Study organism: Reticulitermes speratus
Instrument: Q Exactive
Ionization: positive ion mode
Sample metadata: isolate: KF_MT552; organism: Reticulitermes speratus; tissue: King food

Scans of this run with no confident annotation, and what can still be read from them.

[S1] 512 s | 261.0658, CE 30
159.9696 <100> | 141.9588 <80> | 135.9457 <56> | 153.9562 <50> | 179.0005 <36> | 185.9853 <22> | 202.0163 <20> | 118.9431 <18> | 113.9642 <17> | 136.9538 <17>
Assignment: Likely iron adduct ion: FeC9H19NO4+. Confidence 0.83.

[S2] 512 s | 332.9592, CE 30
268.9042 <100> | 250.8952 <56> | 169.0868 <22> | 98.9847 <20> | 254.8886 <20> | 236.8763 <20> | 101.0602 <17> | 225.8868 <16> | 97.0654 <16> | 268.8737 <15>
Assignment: Reads as inorganic or metal-containing ion. Confidence 0.80. The spectrum may be mixed.

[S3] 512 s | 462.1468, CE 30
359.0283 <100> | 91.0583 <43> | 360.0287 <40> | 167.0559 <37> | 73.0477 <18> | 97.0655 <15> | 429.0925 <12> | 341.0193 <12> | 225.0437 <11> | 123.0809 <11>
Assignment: Reads as siloxane background ion. Confidence 0.95.

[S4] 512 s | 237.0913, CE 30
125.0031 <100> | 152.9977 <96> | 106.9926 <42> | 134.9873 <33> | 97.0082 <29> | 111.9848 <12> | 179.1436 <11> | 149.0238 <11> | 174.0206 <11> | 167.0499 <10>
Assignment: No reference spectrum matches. No confident formula.

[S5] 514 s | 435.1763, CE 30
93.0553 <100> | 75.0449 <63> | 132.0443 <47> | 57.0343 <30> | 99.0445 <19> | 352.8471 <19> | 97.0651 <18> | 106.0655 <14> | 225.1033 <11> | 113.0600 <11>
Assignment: Peaks explained: 132.0443 C8H6NO+, 99.0445 C5H7O2+, 97.0651 C6H9O+, 93.0553 C3H9O3+, 75.0449 C3H7O2+, 57.0343 C3H5O+. Tentative composition C21H27N2O8+. Confidence 0.63.
Structure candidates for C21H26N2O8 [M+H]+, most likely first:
O=C(Nc1ccc(Cc2ccc(NC(=O)OCC(O)CO)cc2)cc1)OCC(O)CO (in silico) (0.18)
other (0.82)

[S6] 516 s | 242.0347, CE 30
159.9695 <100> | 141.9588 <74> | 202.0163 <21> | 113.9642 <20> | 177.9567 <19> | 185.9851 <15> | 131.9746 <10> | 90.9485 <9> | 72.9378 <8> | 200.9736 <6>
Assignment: Reads as inorganic or metal-containing ion. Confidence 0.80.

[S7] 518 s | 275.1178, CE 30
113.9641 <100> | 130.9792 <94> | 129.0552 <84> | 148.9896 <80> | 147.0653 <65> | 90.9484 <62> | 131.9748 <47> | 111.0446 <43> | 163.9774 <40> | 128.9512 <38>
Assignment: Likely iron adduct ion: FeC11H25NO3+. Confidence 0.91.

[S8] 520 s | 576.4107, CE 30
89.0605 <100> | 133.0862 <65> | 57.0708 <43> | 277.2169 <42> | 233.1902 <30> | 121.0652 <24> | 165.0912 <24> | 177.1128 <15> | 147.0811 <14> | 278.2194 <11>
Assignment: [M+NH4]+ of C30H54O9, probably Anapoe-X-114, CC(C)(C)CC(C)(C)c1ccc(OCCOCCOCCOCCOCCOCCOCCOCCO)cc1. Class: Benzene and substituted derivatives. Confidence 0.72.
Structure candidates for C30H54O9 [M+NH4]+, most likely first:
Anapoe-X-114, CC(C)(C)CC(C)(C)c1ccc(OCCOCCOCCOCCOCCOCCOCCOCCO)cc1 (0.72)
other (0.28)

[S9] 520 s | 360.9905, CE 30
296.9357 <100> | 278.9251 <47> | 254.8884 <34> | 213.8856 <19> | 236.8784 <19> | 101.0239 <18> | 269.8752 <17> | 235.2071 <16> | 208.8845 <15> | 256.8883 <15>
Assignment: Reads as inorganic or metal-containing ion. Confidence 0.65.

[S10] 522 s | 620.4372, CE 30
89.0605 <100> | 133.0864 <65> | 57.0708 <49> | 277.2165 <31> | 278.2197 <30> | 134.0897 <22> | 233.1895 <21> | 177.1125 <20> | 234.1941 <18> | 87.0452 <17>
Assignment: Main product ions: 133.0864 C6H13O3+, 89.0605 C4H9O2+. [M+NH4]+ of C32H58O10; a weak lead is CCCCCCCCc1ccc(OCCOCCOCCOCCOCCOCCOCCOCCOCCO)cc1 or something close to it. Confidence 0.52.
Structure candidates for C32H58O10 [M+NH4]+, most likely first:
Igepal CA, CC(C)(C)CC(C)(C)c1ccc(OCCOCCOCCOCCOCCOCCOCCOCCOCCO)cc1 (0.30)
CCCCCCCCc1ccc(OCCOCCOCCOCCOCCOCCOCCOCCOCCO)cc1 (0.28)
other (0.42)

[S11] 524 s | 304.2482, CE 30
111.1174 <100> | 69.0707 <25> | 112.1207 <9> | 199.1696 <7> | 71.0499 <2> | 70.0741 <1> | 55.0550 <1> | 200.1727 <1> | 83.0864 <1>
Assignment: [M+NH4]+ of C16H30O4, probably 2,2,4-Trimethyl-1,3-pentadienol diisobutyrate, CC(C)C(=O)OCC(C)(C)C(OC(=O)C(C)C)C(C)C. Class: Carboxylic acids and derivatives. Confidence 0.87.
Structure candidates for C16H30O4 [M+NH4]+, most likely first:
2,2,4-Trimethyl-1,3-pentadienol diisobutyrate, CC(C)C(=O)OCC(C)(C)C(OC(=O)C(C)C)C(C)C (0.87)
(3-butanoyloxy-2,2,4-trimethylpentyl) butanoate, CCCC(=O)OCC(C)(C)C(OC(=O)CCC)C(C)C (0.04)
other (0.09)

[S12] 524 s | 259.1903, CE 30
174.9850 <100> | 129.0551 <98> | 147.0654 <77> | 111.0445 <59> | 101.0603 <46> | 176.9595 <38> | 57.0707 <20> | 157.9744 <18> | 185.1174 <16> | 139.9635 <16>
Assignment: Fragment formulas: 185.1174 C10H17O3+, 147.0654 C6H11O4+, 129.0551 C6H9O3+, 111.0445 C6H7O2+, 101.0603 C5H9O2+, 57.0707 C4H9+. Composition C14H27O4+; not identified further. Class: Fatty Acyls. Confidence 1.00.

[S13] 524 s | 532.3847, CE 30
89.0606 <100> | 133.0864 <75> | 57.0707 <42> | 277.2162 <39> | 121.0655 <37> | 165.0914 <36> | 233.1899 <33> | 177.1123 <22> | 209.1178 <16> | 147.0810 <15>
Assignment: Main product ions: 277.2162 C18H29O2+, 121.0655 C8H9O+, 57.0707 C4H9+. [M+NH4]+ of C28H50O8, probably CC(C)(C)CC(C)(C)c1ccc(OCCOCCOCCOCCOCCOCCOCCO)cc1. Class: Benzene and substituted derivatives. Confidence 0.77.
Structure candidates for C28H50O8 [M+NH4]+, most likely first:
CC(C)(C)CC(C)(C)c1ccc(OCCOCCOCCOCCOCCOCCOCCO)cc1 (0.77)
other (0.23)

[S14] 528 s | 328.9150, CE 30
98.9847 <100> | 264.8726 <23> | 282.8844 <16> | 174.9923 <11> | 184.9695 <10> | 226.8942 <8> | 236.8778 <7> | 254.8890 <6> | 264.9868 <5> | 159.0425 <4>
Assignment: Reads as inorganic or metal-containing ion. Confidence 0.80. The spectrum may be mixed.

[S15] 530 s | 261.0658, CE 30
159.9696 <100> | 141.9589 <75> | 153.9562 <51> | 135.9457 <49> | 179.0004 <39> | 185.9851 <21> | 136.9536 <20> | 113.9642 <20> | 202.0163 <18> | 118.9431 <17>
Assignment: Likely iron adduct ion: FeC9H19NO4+. Confidence 0.83.

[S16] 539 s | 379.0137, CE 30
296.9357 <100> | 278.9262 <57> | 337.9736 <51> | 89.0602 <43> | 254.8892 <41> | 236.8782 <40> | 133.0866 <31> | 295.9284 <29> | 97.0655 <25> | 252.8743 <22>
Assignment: Reads as inorganic or metal-containing ion. Confidence 0.80.

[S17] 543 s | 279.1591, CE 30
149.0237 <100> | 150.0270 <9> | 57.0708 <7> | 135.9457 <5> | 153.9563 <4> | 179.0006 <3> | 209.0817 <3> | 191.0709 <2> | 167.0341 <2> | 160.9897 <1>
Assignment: Fragments: 149.0237 C8H5O3+, 57.0708 C4H9+. [M+H]+ of C16H22O4; a weak lead is Dibutyl phthalate, CCCCOC(=O)c1ccccc1C(=O)OCCCC or something close to it. Class: Benzene and substituted derivatives. Confidence 0.55.
Structure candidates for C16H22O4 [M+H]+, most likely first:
Dibutyl phthalate, CCCCOC(=O)c1ccccc1C(=O)OCCCC (0.55)
Diisobutyl phthalate, CC(C)COC(=O)c1ccccc1C(=O)OCC(C)C (0.11)
other (0.34)

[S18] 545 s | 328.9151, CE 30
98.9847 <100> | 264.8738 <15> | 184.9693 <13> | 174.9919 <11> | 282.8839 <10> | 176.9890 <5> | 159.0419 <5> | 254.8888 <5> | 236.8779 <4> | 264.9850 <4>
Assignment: Reads as inorganic or metal-containing ion. Confidence 0.80.

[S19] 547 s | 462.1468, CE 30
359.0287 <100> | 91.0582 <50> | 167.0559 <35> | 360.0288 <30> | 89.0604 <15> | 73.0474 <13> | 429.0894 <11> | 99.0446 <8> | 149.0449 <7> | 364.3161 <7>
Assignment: Reads as siloxane background ion. Confidence 0.95.

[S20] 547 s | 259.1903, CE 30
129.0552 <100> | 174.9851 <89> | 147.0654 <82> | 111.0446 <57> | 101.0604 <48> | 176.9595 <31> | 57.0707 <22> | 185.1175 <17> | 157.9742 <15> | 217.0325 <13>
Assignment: C14H27O4+; most likely C14H26O4 as [M+H]+. No structure assigned. Class: Fatty Acyls. Confidence 0.95.
Structure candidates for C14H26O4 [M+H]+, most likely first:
dibutyladipate, CCCCOC(=O)CCCCC(=O)OCCCC (0.30)
Diisobutyl adipate, CC(C)COC(=O)CCCCC(=O)OCC(C)C (0.19)
other (0.51)

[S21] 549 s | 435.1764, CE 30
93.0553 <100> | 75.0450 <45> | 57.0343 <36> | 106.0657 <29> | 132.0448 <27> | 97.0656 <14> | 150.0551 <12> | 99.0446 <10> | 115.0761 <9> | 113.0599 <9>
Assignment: Fragment formulas: 106.0657 C7H8N+, 93.0553 C3H9O3+, 75.0450 C3H7O2+, 57.0343 C3H5O+. Tentative composition C21H27N2O8+. Confidence 0.63.
Structure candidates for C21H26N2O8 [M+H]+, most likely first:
O=C(Nc1ccc(Cc2ccc(NC(=O)OCC(O)CO)cc2)cc1)OCC(O)CO (in silico) (0.18)
other (0.82)

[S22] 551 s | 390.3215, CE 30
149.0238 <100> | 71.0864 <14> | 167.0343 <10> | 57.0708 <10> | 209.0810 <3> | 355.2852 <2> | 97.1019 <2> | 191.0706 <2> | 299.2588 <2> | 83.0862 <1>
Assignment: Main product ions: 71.0864 C5H11+, 57.0708 C4H9+. C21H44NO5+; most likely C21H40O5 as [M+NH4]+. No structure assigned.

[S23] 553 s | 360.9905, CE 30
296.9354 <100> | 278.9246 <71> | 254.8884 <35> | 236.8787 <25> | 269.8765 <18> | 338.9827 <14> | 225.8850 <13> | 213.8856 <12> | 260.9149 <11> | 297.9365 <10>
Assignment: Reads as inorganic or metal-containing ion. Confidence 0.80.

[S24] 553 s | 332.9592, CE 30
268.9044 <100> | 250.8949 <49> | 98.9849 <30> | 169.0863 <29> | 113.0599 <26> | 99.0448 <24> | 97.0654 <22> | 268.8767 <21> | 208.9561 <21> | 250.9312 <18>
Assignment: Reads as inorganic or metal-containing ion. Confidence 0.80. The spectrum may be mixed.

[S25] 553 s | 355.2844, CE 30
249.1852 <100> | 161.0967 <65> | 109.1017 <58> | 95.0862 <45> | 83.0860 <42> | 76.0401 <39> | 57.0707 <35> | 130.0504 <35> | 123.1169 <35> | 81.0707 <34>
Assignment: Tentative composition C21H39O4+. This ion alone may not settle the call. Confidence 0.71.

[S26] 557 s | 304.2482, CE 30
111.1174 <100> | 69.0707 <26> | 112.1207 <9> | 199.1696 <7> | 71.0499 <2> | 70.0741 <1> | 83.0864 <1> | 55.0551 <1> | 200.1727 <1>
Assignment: [M+NH4]+ of C16H30O4, probably 2,2,4-Trimethyl-1,3-pentadienol diisobutyrate, CC(C)C(=O)OCC(C)(C)C(OC(=O)C(C)C)C(C)C. Class: Carboxylic acids and derivatives. Confidence 0.87.
Structure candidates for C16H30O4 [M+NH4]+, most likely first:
2,2,4-Trimethyl-1,3-pentadienol diisobutyrate, CC(C)C(=O)OCC(C)(C)C(OC(=O)C(C)C)C(C)C (0.87)
(3-butanoyloxy-2,2,4-trimethylpentyl) butanoate, CCCC(=O)OCC(C)(C)C(OC(=O)CCC)C(C)C (0.04)
other (0.09)

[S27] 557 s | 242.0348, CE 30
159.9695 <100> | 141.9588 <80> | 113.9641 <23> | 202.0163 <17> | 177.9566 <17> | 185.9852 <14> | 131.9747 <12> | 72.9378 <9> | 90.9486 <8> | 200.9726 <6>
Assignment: Reads as inorganic or metal-containing ion. Confidence 0.80.

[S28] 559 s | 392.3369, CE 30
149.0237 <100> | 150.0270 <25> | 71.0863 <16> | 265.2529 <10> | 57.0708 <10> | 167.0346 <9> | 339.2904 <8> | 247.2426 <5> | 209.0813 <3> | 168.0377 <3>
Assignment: Composition C21H46NO5+; not identified further. This ion alone may not settle the call. The spectrum may be mixed.

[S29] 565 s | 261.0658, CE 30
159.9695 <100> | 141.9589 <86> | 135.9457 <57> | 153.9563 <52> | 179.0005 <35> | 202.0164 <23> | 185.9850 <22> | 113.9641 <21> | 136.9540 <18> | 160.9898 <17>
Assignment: Likely iron adduct ion: FeC9H19NO4+. Confidence 0.83.

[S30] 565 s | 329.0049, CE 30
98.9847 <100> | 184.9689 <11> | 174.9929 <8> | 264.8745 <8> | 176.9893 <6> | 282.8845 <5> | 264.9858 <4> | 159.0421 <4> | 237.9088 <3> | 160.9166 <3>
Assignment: Reads as inorganic or metal-containing ion. A better scan would help confirm this. Confidence 0.78.

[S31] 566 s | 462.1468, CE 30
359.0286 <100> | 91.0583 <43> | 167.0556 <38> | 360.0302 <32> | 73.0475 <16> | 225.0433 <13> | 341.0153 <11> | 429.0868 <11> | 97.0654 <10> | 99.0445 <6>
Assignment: Reads as siloxane background ion. Confidence 0.95.

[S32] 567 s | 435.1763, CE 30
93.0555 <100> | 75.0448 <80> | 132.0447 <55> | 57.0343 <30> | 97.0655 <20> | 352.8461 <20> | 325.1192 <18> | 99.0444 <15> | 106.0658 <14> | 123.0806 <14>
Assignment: Tentative composition C21H27N2O8+. Confidence 0.63.
Structure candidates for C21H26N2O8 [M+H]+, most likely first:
O=C(Nc1ccc(Cc2ccc(NC(=O)OCC(O)CO)cc2)cc1)OCC(O)CO (in silico) (0.18)
other (0.82)

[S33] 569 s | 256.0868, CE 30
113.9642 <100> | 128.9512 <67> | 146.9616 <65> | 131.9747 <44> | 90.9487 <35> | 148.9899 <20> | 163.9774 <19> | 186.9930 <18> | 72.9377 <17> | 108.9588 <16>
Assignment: Likely iron adduct ion: FeC10H20N2O2+. Confidence 0.95.

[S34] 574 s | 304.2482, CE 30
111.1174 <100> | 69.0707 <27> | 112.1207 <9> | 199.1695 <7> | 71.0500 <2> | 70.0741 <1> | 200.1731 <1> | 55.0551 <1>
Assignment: [M+NH4]+ of C16H30O4, probably 2,2,4-Trimethyl-1,3-pentadienol diisobutyrate, CC(C)C(=O)OCC(C)(C)C(OC(=O)C(C)C)C(C)C. Class: Carboxylic acids and derivatives. Confidence 0.87.
Structure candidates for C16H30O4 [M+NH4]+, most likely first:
2,2,4-Trimethyl-1,3-pentadienol diisobutyrate, CC(C)C(=O)OCC(C)(C)C(OC(=O)C(C)C)C(C)C (0.87)
(3-butanoyloxy-2,2,4-trimethylpentyl) butanoate, CCCC(=O)OCC(C)(C)C(OC(=O)CCC)C(C)C (0.04)
other (0.09)
